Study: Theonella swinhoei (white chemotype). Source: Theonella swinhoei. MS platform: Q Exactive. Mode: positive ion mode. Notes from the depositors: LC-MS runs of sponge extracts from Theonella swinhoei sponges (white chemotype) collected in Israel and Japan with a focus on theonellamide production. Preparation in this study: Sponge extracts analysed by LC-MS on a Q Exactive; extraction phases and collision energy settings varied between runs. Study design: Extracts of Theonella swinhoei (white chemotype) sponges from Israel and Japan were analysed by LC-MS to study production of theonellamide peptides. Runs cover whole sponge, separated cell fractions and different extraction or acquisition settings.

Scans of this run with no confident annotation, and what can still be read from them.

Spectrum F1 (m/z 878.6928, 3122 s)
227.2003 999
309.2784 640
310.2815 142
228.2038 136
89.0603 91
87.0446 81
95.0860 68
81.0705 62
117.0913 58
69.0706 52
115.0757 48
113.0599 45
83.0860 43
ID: By mass alone: 117.0913 C6H13O2+, 95.0860 C7H11+, 89.0603 C4H9O2+, 87.0446 C4H7O2+, 81.0705 C6H9+, 69.0706 C5H9+.

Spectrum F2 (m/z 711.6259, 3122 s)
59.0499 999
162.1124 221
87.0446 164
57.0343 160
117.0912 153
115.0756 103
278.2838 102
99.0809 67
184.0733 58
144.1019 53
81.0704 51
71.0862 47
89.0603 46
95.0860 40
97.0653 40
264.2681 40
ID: By mass alone: 117.0912 C6H13O2+, 115.0756 C6H11O2+, 99.0809 C6H11O+, 87.0446 C4H7O2+, 81.0704 C6H9+, 59.0499 C3H7O+, 57.0343 C3H5O+.

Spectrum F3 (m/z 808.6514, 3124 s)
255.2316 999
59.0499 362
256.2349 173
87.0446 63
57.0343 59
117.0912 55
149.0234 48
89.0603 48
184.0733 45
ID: By mass alone: 117.0912 C6H13O2+, 87.0446 C4H7O2+, 59.0499 C3H7O+, 57.0343 C3H5O+.

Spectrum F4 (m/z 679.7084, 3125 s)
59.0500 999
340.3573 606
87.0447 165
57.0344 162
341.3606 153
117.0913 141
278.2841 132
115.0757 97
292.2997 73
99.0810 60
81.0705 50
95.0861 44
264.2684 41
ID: The ion at 340.3573 would be the monomer if this is a proton-bound dimer. By mass alone: 117.0913 C6H13O2+, 115.0757 C6H11O2+, 99.0810 C6H11O+, 87.0447 C4H7O2+, 81.0705 C6H9+, 59.0500 C3H7O+, 57.0344 C3H5O+.

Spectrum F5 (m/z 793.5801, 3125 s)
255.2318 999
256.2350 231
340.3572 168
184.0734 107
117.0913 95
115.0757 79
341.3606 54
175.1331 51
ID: By mass alone: 117.0913 C6H13O2+, 115.0757 C6H11O2+.

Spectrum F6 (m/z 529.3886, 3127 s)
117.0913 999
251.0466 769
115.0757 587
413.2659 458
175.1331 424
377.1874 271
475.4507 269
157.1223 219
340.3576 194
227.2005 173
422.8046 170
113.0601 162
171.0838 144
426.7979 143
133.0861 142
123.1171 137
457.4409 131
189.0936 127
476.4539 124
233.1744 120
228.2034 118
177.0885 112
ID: By mass alone: 123.1171 C9H15+, 117.0913 C6H13O2+, 115.0757 C6H11O2+, 113.0601 C6H9O2+.

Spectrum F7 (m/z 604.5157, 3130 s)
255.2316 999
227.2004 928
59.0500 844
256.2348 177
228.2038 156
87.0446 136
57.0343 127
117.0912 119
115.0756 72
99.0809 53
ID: By mass alone: 117.0912 C6H13O2+, 115.0756 C6H11O2+, 99.0809 C6H11O+, 87.0446 C4H7O2+, 59.0500 C3H7O+, 57.0343 C3H5O+.

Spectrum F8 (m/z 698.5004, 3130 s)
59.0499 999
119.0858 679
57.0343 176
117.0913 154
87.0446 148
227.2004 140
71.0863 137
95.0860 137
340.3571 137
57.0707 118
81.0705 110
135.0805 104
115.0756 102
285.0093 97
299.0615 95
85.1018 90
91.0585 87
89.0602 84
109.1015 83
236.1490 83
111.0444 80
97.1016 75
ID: By mass alone: 119.0858 C9H11+, 117.0913 C6H13O2+, 115.0756 C6H11O2+, 111.0444 C6H7O2+, 109.1015 C8H13+, 97.1016 C7H13+, 95.0860 C7H11+, 89.0602 C4H9O2+, 87.0446 C4H7O2+, 85.1018 C6H13+, 81.0705 C6H9+, 71.0863 C5H11+, 59.0499 C3H7O+, 57.0707 C4H9+, 57.0343 C3H5O+.

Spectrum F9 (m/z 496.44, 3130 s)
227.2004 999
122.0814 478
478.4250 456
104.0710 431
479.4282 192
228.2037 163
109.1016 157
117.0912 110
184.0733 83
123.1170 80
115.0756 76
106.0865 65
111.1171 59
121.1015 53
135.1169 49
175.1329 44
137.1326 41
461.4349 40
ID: By mass alone: 123.1170 C9H15+, 122.0814 C4H12NO3+, 121.1015 C9H13+, 117.0912 C6H13O2+, 115.0756 C6H11O2+, 111.1171 C8H15+, 109.1016 C8H13+, 106.0865 C4H12NO2+, 104.0710 C4H10NO2+.

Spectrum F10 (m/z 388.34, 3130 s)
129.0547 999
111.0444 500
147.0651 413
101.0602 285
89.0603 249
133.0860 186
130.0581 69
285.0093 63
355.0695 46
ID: By mass alone: 111.0444 C6H7O2+, 101.0602 C5H9O2+, 89.0603 C4H9O2+. Commonly read as 89.0603 (polyethylene glycol unit), though other structures fit.

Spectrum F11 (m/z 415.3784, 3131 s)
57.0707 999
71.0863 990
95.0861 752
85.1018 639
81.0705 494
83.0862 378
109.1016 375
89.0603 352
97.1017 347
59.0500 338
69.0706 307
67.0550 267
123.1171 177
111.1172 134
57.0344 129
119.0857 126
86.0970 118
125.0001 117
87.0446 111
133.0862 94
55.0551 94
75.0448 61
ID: By mass alone: 123.1171 C9H15+, 119.0857 C9H11+, 111.1172 C8H15+, 109.1016 C8H13+, 97.1017 C7H13+, 95.0861 C7H11+, 89.0603 C4H9O2+, 87.0446 C4H7O2+, 86.0970 C5H12N+, 85.1018 C6H13+, 83.0862 C6H11+, 81.0705 C6H9+, 75.0448 C3H7O2+, 71.0863 C5H11+, 69.0706 C5H9+, 67.0550 C5H7+, 59.0500 C3H7O+, 57.0707 C4H9+, 57.0344 C3H5O+. Commonly read as 89.0603 (polyethylene glycol unit), though other structures fit.

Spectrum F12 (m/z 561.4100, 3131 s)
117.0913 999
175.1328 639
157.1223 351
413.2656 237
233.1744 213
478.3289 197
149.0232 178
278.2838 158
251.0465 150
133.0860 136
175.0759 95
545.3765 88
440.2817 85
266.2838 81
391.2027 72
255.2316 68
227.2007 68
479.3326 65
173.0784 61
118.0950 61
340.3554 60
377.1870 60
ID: By mass alone: 117.0913 C6H13O2+.

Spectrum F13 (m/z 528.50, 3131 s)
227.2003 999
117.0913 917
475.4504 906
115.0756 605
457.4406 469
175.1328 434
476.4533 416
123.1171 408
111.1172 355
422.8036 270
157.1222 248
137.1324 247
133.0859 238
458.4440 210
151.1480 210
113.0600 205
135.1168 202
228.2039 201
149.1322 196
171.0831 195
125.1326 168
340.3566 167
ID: By mass alone: 125.1326 C9H17+, 123.1171 C9H15+, 117.0913 C6H13O2+, 115.0756 C6H11O2+, 113.0600 C6H9O2+, 111.1172 C8H15+.

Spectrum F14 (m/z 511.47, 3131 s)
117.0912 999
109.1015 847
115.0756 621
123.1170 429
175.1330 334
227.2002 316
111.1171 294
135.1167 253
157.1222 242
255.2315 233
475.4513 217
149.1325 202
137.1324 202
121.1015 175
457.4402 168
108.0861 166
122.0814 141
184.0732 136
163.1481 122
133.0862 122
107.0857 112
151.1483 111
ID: By mass alone: 123.1170 C9H15+, 122.0814 C4H12NO3+, 121.1015 C9H13+, 117.0912 C6H13O2+, 115.0756 C6H11O2+, 111.1171 C8H15+, 109.1015 C8H13+, 107.0857 C8H11+.

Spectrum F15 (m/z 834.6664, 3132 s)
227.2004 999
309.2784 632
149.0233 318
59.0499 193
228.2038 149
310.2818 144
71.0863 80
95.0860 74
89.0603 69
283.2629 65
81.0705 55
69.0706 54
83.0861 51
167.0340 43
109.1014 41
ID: By mass alone: 95.0860 C7H11+, 89.0603 C4H9O2+, 83.0861 C6H11+, 81.0705 C6H9+, 71.0863 C5H11+, 69.0706 C5H9+, 59.0499 C3H7O+.

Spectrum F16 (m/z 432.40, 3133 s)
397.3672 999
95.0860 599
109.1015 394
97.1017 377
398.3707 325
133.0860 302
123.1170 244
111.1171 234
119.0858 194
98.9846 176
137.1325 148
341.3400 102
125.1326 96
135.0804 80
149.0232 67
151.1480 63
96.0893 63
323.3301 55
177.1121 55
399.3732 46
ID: By mass alone: 125.1326 C9H17+, 123.1170 C9H15+, 119.0858 C9H11+, 111.1171 C8H15+, 109.1015 C8H13+, 97.1017 C7H13+, 95.0860 C7H11+.

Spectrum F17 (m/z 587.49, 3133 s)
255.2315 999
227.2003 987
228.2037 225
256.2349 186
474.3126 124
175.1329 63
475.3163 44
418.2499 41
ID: Not annotated.

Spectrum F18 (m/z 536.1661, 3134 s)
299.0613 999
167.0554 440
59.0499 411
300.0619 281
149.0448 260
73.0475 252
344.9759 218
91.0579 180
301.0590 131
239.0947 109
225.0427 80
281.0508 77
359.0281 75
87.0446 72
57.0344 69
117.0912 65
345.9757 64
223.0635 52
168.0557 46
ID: Likely siloxane background ion. (p = 0.95)

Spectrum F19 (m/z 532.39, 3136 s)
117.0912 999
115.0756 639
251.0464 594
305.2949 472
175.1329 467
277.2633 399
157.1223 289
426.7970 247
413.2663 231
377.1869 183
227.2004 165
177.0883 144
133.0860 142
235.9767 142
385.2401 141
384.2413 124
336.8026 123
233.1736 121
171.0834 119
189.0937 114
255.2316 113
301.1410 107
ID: By mass alone: 117.0912 C6H13O2+, 115.0756 C6H11O2+.

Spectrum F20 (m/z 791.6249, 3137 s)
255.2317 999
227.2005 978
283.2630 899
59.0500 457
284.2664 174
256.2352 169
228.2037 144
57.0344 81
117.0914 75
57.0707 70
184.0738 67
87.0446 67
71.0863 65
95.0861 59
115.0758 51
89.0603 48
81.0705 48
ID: By mass alone: 117.0914 C6H13O2+, 115.0758 C6H11O2+, 95.0861 C7H11+, 87.0446 C4H7O2+, 71.0863 C5H11+, 59.0500 C3H7O+, 57.0707 C4H9+, 57.0344 C3H5O+.

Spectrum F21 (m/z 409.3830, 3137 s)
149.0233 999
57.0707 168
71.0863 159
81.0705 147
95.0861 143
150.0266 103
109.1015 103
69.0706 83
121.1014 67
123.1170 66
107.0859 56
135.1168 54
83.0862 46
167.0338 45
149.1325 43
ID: By mass alone: 123.1170 C9H15+, 121.1014 C9H13+, 109.1015 C8H13+, 107.0859 C8H11+, 95.0861 C7H11+, 81.0705 C6H9+, 71.0863 C5H11+, 69.0706 C5H9+, 57.0707 C4H9+.

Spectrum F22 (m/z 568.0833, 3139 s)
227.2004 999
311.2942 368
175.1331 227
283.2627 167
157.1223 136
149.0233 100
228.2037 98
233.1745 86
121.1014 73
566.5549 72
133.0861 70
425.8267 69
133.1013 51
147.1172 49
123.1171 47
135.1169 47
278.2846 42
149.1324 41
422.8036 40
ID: By mass alone: 121.1014 C9H13+.
